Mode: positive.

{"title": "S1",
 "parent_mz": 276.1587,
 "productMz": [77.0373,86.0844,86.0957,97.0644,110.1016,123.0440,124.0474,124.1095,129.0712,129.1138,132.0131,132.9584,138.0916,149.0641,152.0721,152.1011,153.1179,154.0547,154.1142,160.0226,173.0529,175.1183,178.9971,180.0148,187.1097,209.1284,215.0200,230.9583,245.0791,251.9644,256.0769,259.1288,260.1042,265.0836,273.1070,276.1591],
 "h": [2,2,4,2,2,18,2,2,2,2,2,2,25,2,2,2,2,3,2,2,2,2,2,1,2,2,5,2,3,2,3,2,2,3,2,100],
 "assignment": ["","","C5H12N+","C6H9O+","","C7H7O2+","","","","","","","C8H12NO+","","","","","","","","","","","","","","","","","","","","","","","C16H22NO3+ (precursor)"]}
Call: Likely formula C16H21NO3 ([M+H]+, ion C16H22NO3+). Observed at 216 s.

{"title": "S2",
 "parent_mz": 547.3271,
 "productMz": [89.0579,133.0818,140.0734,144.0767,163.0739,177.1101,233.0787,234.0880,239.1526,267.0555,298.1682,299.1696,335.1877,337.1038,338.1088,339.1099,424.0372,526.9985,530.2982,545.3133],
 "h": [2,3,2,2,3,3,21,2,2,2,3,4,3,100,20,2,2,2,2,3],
 "assignment": ["","","","","","","C11H11N3O3+•","","","","","","","C18H15N3O4+•","","","","","",""]}
Call: Ion formula probably C32H43N4O4+. A better scan would help confirm this. Observed at 223 s.

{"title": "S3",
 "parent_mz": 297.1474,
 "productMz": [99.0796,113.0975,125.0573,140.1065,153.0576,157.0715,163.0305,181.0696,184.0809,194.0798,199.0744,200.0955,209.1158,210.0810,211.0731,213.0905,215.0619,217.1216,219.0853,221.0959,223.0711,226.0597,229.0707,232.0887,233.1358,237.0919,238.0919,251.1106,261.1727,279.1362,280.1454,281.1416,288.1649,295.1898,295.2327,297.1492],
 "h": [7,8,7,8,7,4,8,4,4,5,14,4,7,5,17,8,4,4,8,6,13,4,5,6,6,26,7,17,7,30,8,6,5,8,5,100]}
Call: Ion formula probably C19H21O3+. Observed at 222 s.

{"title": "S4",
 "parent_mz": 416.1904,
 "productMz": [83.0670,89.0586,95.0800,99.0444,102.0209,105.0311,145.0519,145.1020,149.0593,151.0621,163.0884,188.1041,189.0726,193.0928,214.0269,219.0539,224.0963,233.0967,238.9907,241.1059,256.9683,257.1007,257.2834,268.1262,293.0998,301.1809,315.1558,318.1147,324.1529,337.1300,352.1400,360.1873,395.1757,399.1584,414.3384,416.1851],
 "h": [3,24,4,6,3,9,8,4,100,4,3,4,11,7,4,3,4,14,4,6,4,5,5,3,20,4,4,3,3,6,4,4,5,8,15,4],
 "assignment": ["","","","C5H7O2+","","","","","C9H9O2+","","","","","C5H13N4O4+","","","","C17H13O+","","C12H17O5+","","","","","C13H15N3O5+•","","","","","C18H17N4O3+ loss of C2H9NO2","","","","","",""]}
Call: Ion formula probably C20H26N5O5+. A better scan would help confirm this. Observed at 231 s.

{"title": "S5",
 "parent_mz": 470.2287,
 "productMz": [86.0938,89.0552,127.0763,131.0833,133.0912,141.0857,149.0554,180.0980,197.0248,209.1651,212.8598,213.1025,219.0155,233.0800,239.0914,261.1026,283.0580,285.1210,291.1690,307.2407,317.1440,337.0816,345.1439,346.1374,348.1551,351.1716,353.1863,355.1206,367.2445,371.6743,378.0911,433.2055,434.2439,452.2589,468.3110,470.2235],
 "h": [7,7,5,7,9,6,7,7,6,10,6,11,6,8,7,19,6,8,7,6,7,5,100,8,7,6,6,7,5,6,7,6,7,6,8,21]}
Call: Tentative formulas, best first: C25H32N3O6+ (70% of fragment height). Observed at 220 s.

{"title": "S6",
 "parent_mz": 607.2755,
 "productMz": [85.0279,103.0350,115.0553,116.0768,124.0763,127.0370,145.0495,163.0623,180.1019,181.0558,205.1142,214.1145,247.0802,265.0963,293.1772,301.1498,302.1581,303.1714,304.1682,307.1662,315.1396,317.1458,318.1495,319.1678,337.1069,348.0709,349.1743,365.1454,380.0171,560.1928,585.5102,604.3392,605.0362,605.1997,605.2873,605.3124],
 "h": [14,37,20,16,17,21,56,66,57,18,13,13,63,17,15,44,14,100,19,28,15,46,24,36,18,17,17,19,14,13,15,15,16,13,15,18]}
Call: Composition C31H43O12+; not identified further. A better scan would help confirm this. Observed at 223 s.

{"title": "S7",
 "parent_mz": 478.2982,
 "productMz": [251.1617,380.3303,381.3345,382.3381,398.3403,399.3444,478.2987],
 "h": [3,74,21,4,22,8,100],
 "assignment": ["","C27H42N+ loss of H2O4S","","","C27H44NO+ loss of SO3","","C27H44NO4S+ (precursor)"]}
Call: Ion formula probably C27H44NO4S+. Likely class: Steroids and steroid derivatives. Observed at 227 s.

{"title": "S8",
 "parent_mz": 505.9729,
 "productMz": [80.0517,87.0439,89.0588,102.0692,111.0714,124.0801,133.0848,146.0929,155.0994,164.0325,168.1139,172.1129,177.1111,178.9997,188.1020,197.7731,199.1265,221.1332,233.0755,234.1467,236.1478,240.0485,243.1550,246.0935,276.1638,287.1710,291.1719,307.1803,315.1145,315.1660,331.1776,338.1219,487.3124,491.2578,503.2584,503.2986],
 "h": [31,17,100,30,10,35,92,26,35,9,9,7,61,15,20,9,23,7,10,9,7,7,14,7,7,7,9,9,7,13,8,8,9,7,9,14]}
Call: By mass alone: 89.0588 C4H9O2+, 87.0439 C4H7O2+. Commonly read as 89.0588 (polyethylene glycol unit), though other structures fit. Observed at 220 s.

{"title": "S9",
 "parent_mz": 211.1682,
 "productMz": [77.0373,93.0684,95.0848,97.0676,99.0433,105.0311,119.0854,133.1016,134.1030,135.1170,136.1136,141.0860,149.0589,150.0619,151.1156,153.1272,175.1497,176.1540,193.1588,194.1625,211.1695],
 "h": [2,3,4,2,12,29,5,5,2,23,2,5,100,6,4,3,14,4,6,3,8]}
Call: Composition C13H23O2+; not identified further. A better scan would help confirm this. Some main peaks are unassigned, so the spectrum may be mixed. Observed at 226 s.

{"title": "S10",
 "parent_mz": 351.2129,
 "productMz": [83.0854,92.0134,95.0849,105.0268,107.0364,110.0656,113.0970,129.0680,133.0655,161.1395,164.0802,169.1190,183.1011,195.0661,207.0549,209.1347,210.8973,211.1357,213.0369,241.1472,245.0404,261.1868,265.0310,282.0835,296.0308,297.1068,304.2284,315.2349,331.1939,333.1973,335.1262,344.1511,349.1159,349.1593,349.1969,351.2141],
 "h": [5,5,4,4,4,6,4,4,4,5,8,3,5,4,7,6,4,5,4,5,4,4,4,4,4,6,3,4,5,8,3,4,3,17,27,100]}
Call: Ion formula probably C18H32NaO5+. A better scan would help confirm this. Observed at 218 s.

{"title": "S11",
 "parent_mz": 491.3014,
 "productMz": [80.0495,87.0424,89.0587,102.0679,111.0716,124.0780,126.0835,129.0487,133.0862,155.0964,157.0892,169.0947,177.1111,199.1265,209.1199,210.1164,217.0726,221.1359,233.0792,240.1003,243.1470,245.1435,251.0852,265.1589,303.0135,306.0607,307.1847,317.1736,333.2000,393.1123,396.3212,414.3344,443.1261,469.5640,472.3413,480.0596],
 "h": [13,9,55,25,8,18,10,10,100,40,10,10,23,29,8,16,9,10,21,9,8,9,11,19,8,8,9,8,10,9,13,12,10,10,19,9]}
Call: By mass alone: 133.0862 C6H13O3+, 89.0587 C4H9O2+, 80.0495 C5H6N+. Commonly read as 133.0862 (polyethylene glycol unit), 89.0587 (polyethylene glycol unit), though other structures fit. Observed at 219 s.

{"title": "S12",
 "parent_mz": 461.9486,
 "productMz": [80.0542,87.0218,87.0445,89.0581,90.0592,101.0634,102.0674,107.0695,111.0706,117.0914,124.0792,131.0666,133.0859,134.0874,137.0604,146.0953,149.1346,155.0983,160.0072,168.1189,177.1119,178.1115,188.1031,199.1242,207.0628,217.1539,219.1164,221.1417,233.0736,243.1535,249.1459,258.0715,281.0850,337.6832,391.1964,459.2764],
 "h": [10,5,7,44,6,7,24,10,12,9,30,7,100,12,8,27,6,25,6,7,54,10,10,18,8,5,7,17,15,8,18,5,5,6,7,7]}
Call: By mass alone: 146.0953 C10H12N+, 137.0604 C8H9O2+, 133.0859 C6H13O3+, 117.0914 C6H13O2+, 107.0695 C4H11O3+, 87.0445 C4H7O2+. Commonly read as 133.0859 (polyethylene glycol unit), though other structures fit. Observed at 216 s.

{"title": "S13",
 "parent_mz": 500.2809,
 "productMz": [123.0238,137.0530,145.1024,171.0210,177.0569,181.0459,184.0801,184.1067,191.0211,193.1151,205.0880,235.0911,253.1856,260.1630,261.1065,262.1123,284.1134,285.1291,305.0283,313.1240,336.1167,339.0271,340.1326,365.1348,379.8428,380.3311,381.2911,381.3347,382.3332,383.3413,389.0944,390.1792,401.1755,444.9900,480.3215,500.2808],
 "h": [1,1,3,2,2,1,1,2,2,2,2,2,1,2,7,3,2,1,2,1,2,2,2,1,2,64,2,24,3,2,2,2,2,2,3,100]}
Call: Ion formula probably C27H43NNaO4S+. Observed at 227 s.

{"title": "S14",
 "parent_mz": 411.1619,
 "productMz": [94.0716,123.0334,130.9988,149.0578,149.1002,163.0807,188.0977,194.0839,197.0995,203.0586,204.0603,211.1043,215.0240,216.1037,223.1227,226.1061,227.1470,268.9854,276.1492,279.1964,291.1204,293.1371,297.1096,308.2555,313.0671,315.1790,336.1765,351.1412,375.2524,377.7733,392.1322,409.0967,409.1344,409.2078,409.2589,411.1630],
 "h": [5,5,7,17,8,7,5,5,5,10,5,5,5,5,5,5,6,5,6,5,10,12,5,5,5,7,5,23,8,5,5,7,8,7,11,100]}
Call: Ion formula probably C18H28NaO9+. Observed at 227 s.

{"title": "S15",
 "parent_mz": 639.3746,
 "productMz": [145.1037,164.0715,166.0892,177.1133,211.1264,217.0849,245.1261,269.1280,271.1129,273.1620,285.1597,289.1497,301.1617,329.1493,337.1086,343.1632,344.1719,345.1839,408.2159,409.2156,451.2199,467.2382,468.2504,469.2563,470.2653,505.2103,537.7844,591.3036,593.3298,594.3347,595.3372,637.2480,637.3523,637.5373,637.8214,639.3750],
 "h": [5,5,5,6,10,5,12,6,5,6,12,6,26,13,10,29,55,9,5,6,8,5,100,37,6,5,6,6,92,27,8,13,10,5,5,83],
 "assignment": ["","","","","","C13H13O3+","","C16H17N2O2+","C20H15O+","C21H21+","C17H21N2O2+","C11H21N4O5+","C13H23N3O5+•","C18H21N2O4+","C21H13N4O+","C19H23N2O4+","","C24H25O2+","C25H30NO4+","","","","C26H34N3O5+","","C26H36N3O5+","","","","C33H45N4O6+ loss of C2H6O","","","","","","","C35H51N4O7+ (precursor)"]}
Call: Likely formula C35H50N4O7 ([M+H]+, ion C35H51N4O7+). Likely class: Tetrapyrroles and derivatives. A better scan would help confirm this. Observed at 217 s.

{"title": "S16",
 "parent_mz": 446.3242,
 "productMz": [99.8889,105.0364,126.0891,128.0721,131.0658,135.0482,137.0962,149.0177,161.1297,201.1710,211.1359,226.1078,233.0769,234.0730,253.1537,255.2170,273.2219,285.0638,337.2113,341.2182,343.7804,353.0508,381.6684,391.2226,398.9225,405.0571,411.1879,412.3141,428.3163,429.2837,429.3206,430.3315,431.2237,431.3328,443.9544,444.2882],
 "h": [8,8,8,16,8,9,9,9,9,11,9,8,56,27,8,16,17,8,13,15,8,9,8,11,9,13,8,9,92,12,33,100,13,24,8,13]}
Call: Composition C27H44NO4+; not identified further. A better scan would help confirm this. Observed at 222 s.

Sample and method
Source: Homo sapiens
MS platform: maXis
Material: feces
Study: Danone fermentation study
